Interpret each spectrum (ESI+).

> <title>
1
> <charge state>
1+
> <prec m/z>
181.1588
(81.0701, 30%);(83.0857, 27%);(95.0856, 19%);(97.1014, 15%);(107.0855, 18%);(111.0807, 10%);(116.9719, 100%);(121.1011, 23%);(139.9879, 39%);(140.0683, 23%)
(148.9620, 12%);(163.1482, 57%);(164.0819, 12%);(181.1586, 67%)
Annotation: Composition C12H21O+; not identified further. RT = 19.5 min.
Peaks:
- m/z 181.1586 precursor
- m/z 163.1482 C12H19+
- m/z 121.1011 C9H13+
- m/z 111.0807 C7H11O+
- m/z 107.0855 C8H11+
- m/z 97.1014 C7H13+
- m/z 95.0856 C7H11+
- m/z 83.0857 C6H11+
- m/z 81.0701 C6H9+

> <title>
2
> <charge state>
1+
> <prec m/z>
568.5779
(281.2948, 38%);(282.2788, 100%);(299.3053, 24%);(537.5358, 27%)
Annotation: Tentatively N-[2-(hexadecanoylamino)ethyl]heptadecanamide, CCCCCCCCCCCCCCCCC(=O)NCCNC(=O)CCCCCCCCCCCCCCC or a related isomer (C35H70N2O2, [M+NH4]+). RT = 20.8 min.
Structure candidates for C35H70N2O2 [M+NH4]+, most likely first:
- 0.59 N-[2-(hexadecanoylamino)ethyl]heptadecanamide, CCCCCCCCCCCCCCCCC(=O)NCCNC(=O)CCCCCCCCCCCCCCC
- 0.41 other
Peaks:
- m/z 537.5358 C34H69N2O2+
- m/z 299.3053 C18H39N2O+
- m/z 282.2788 C18H36NO+
- m/z 281.2948 C18H37N2+

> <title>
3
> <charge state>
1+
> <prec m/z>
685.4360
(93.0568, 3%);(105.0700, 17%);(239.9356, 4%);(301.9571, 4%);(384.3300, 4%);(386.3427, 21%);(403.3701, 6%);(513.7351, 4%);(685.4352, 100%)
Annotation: Composition C42H63NaO4P+; not identified further. This ion alone may not settle the call. RT = 22.0 min

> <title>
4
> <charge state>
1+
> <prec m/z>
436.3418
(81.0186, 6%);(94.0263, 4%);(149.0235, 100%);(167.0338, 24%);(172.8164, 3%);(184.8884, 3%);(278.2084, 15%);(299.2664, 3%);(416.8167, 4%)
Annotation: Ion formula probably C26H46NO4+. RT = 20.1 min.
Structure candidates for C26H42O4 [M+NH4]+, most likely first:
- 0.20 Dinonyl phthalate, CCCCCCCCCOC(=O)c1ccccc1C(=O)OCCCCCCCCC
- 0.06 2-octadecoxycarbonylbenzoic acid, CCCCCCCCCCCCCCCCCCOC(=O)c1ccccc1C(=O)O
- 0.05 Octyl decyl phthalate, CCCCCCCCCCOC(=O)c1ccccc1C(=O)OCCCCCCCC
- 0.03 bis(2-ethylheptyl) benzene-1,2-dicarboxylate, CCCCCC(CC)COC(=O)c1ccccc1C(=O)OCC(CC)CCCCC
- 0.03 2-(16-methylheptadecan-7-yloxycarbonyl)benzoic acid, CCCCCCC(CCCCCCCCC(C)C)OC(=O)c1ccccc1C(=O)O
- 0.63 other
Peaks:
- m/z 167.0338 C8H7O4+
- m/z 149.0235 C8H5O3+
- m/z 81.0186 CH5O4+

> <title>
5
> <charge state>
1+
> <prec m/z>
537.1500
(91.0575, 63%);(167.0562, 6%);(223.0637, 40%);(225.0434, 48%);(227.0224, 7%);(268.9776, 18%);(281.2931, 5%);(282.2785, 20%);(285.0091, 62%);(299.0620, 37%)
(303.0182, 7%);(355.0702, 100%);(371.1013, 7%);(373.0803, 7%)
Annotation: Likely siloxane background ion. RT = 19.2 min

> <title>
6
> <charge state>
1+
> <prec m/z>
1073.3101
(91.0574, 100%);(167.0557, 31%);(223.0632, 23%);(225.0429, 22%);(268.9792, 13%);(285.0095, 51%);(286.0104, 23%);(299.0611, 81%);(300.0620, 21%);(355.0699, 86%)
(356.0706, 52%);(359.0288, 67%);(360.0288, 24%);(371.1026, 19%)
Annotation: Likely siloxane background ion. RT = 20.6 min

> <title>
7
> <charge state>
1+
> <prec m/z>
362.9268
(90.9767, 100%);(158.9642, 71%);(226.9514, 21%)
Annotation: Likely inorganic or metal-containing ion. RT = 21.4 min

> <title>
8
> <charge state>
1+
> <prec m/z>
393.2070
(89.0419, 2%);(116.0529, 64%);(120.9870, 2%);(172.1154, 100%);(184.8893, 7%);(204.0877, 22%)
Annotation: Ion C18H37N2OS3+, likely [M+H]+ of C18H36N2OS3; structure open. RT = 19.4 min.
Structure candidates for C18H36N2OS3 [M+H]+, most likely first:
- 0.10 CCCCN(CCCC)C(=O)SSC(=S)N(CCCC)CCCC (in silico)
- 0.05 CCCCN(CCCC)C(=S)S(=O)C(=S)N(CCCC)CCCC (in silico)
- 0.85 other
Peaks:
- m/z 204.0877 C9H18NS2+
- m/z 172.1154 C9H18NS+
- m/z 116.0529 C5H10NS+

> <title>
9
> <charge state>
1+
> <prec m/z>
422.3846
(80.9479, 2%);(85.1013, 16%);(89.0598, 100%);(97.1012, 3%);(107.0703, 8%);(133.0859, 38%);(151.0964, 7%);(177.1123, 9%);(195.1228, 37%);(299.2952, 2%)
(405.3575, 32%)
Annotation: Tentatively 2-[2-[2-(2-pentadecoxyethoxy)ethoxy]ethoxy]ethanol, CCCCCCCCCCCCCCCOCCOCCOCCOCCO or a related isomer (C23H48O5, [M+NH4]+). Class: Organooxygen compounds. RT = 19.2 min.
Structure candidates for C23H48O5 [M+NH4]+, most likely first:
- 0.52 2-[2-[2-(2-pentadecoxyethoxy)ethoxy]ethoxy]ethanol, CCCCCCCCCCCCCCCOCCOCCOCCOCCO
- 0.48 other
Peaks:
- m/z 405.3575 C23H49O5+
- m/z 195.1228 C8H19O5+
- m/z 151.0964 C6H15O4+
- m/z 107.0703 C4H11O3+
- m/z 85.1013 C6H13+

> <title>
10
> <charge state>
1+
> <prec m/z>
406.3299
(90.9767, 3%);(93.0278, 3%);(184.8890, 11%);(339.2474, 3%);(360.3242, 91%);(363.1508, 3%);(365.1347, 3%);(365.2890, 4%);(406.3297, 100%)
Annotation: Ion formula probably C23H45NNaO3+. A better scan would help confirm this. RT = 19.7 min.
Structure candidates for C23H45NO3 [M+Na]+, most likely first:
- 0.20 Serinolamide A, CCCCCCCCCCCCCC=CCCC(=O)N(C)C(CO)COC
- 0.03 11-(dodecanoylamino)undecanoic acid, CCCCCCCCCCCC(=O)NCCCCCCCCCCC(=O)O
- 0.77 other
Peaks:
- m/z 406.3297 precursor
- m/z 360.3242 C22H43NNaO+

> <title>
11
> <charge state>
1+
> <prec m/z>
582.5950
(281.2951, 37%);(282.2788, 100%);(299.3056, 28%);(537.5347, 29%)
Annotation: Tentatively N-[2-(hexadecanoylamino)ethyl]octadecanamide, CCCCCCCCCCCCCCCCCC(=O)NCCNC(=O)CCCCCCCCCCCCCCC or a related isomer (C36H72N2O2, [M+NH4]+). RT = 20.8 min.
Structure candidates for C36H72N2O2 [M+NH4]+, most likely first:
- 0.65 N-[2-(hexadecanoylamino)ethyl]octadecanamide, CCCCCCCCCCCCCCCCCC(=O)NCCNC(=O)CCCCCCCCCCCCCCC
- 0.35 other
Peaks:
- m/z 537.5347 C34H69N2O2+
- m/z 299.3056 C18H39N2O+
- m/z 282.2788 C18H36NO+
- m/z 281.2951 C18H37N2+

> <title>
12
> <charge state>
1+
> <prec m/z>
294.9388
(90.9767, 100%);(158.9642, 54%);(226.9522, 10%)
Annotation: Likely inorganic or metal-containing ion. RT = 21.4 min

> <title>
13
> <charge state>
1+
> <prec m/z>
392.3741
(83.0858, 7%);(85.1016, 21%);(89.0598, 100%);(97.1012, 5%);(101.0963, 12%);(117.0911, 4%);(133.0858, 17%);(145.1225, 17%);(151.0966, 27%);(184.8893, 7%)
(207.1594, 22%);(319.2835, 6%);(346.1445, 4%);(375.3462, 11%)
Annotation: Tentatively 2-[2-(2-hexadecoxyethoxy)ethoxy]ethanol, CCCCCCCCCCCCCCCCOCCOCCOCCO or a related isomer (C22H46O4, [M+NH4]+). RT = 19.9 min.
Structure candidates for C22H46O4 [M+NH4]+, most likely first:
- 0.68 2-[2-(2-hexadecoxyethoxy)ethoxy]ethanol, CCCCCCCCCCCCCCCCOCCOCCOCCO
- 0.32 other
Peaks:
- m/z 375.3462 C22H47O4+
- m/z 319.2835 C18H39O4+
- m/z 207.1594 C10H23O4+
- m/z 151.0966 C6H15O4+
- m/z 145.1225 C8H17O2+
- m/z 101.0963 C6H13O+
- m/z 97.1012 C7H13+
- m/z 85.1016 C6H13+
- m/z 83.0858 C6H11+

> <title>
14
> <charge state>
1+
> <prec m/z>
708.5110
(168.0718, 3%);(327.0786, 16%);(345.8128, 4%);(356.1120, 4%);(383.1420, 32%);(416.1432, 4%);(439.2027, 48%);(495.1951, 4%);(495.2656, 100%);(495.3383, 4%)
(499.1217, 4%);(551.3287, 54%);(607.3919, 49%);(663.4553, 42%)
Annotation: Precursor loses C2H7N to 663.4553. Ranked ion formulas (unconfirmed): C46H66N3O3+, score 0.14. RT = 22.0 min

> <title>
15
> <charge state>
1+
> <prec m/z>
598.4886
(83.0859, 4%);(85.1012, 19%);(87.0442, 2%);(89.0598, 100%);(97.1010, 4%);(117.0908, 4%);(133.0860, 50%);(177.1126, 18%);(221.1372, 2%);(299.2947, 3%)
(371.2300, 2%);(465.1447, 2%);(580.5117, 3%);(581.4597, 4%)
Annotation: Tentatively CCCCCCCCCCCCCCCOCCOCCOCCOCCOCCOCCOCCOCCO or a related isomer (C31H64O9, [M+NH4]+). RT = 19.1 min.
Structure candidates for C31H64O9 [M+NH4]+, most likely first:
- 0.68 CCCCCCCCCCCCCCCOCCOCCOCCOCCOCCOCCOCCOCCO
- 0.32 other
Peaks:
- m/z 117.0908 C6H13O2+
- m/z 85.1012 C6H13+
- m/z 83.0859 C6H11+

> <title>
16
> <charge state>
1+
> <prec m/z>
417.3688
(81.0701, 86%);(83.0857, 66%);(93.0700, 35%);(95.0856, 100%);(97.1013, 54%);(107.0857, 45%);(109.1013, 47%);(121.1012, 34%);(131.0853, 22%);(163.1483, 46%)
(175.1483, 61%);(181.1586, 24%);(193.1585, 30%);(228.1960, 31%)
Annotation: Ranked ion formulas (unconfirmed): C23H49N2O4+, score 0.66. Assuming C23H49N2O4+: assigned ions: 228.1960 C13H26NO2+, 193.1585 C13H21O+, 181.1586 C12H21O+, 175.1483 C13H19+, 163.1483 C12H19+, 131.0853 C10H11+, 121.1012 C9H13+, 109.1013 C8H13+, 107.0857 C8H11+, 97.1013 C7H13+, 95.0856 C7H11+, 93.0700 C7H9+, 83.0857 C6H11+, 81.0701 C6H9+. RT = 19.5 min

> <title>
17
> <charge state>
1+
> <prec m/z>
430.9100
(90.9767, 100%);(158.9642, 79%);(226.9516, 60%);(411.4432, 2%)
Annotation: Likely inorganic or metal-containing ion. RT = 22.0 min

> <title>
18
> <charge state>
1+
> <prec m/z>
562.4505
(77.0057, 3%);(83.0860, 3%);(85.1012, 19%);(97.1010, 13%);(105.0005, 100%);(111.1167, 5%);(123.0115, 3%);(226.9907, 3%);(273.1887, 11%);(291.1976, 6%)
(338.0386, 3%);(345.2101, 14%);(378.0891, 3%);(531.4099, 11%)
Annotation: Ion C31H64NO5S+, likely [M+NH4]+ of C31H60O5S; structure open. Class: Carboxylic acids and derivatives. RT = 21.0 min.
Peaks:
- m/z 531.4099 C30H59O5S+
- m/z 291.1976 C15H31O3S+
- m/z 273.1887 C15H29O2S+
- m/z 111.1167 C8H15+
- m/z 105.0005 C3H5O2S+
- m/z 97.1010 C7H13+
- m/z 85.1012 C6H13+

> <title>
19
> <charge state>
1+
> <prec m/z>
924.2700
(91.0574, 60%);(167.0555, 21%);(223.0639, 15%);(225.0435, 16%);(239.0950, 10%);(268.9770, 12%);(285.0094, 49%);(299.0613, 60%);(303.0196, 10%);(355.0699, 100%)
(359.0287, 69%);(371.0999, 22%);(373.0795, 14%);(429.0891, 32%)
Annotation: Likely siloxane background ion. RT = 21.8 min

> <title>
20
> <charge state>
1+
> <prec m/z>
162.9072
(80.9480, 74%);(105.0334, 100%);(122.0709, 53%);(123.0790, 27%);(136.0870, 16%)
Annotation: Unassigned. RT = 19.7 min

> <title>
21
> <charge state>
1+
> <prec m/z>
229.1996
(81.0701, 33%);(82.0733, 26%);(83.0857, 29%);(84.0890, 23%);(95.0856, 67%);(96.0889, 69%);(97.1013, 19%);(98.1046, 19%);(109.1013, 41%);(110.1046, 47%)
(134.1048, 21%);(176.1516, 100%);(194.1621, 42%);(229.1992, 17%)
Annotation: Composition C13H26NO2+; not identified further. What was isolated is the M+1 isotope of that ion. RT = 19.3 min

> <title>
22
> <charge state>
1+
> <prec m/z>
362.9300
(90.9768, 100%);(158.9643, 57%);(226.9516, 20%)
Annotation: Likely salt cluster ion: C2H9O10SNa6+. RT = 21.8 min

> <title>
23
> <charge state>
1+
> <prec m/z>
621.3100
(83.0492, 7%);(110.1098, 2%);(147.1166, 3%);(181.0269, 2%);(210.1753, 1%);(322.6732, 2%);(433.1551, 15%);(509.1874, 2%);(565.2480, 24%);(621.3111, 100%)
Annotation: Precursor loses C4H8 to 565.2480. By mass alone: 147.1166 C11H15+, 83.0492 C5H7O+. RT = 19.1 min

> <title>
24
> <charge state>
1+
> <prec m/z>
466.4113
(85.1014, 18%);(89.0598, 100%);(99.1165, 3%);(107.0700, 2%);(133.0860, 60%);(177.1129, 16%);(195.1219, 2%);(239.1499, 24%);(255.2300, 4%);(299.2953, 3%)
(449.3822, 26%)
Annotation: Tentatively CCCCCCCCCCCCCCCOCCOCCOCCOCCOCCO or a related isomer (C25H52O6, [M+NH4]+). RT = 19.2 min.
Structure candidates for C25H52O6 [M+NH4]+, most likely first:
- 0.53 CCCCCCCCCCCCCCCOCCOCCOCCOCCOCCO
- 0.47 other
Peaks:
- m/z 449.3822 C25H53O6+
- m/z 239.1499 C10H23O6+
- m/z 85.1014 C6H13+

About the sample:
Mass spectrometer: Q-Exactive
Preparation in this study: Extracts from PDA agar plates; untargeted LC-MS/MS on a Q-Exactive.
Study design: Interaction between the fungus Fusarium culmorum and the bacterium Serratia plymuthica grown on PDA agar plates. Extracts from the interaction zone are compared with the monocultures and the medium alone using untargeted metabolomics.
Run type: medium control
Medium: PDA agar
Project: Fusarium - Serratia Interaction
Tags: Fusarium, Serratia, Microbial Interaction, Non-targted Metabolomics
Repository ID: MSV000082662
